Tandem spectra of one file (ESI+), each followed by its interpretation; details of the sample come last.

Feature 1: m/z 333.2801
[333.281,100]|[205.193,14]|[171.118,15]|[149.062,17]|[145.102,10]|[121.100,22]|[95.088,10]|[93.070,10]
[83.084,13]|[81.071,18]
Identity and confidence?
Ion formula probably C22H37O2+. Retention time: 611 s.

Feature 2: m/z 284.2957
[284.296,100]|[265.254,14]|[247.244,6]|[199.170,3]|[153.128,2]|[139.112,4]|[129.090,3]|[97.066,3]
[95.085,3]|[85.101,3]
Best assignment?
The ion is C18H38NO+. A better scan would help confirm this. Retention time: 612 s.

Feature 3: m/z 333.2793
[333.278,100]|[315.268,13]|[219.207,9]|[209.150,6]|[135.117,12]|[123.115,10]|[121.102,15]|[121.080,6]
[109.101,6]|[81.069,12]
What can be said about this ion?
Tentatively the lipid FA 22:4 (C22H36O2, [M+H]+). Retention time: 612 s.

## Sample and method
Organism or sample type: Mus musculus
Acquired on: maXis
Preparation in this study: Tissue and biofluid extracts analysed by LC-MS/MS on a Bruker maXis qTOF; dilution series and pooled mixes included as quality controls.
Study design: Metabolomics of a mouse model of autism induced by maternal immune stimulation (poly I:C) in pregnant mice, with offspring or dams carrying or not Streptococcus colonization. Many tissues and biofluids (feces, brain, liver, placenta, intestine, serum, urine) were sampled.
Run details: treatment: poly I:C, no Streptococcus; material: fetal intestine
Data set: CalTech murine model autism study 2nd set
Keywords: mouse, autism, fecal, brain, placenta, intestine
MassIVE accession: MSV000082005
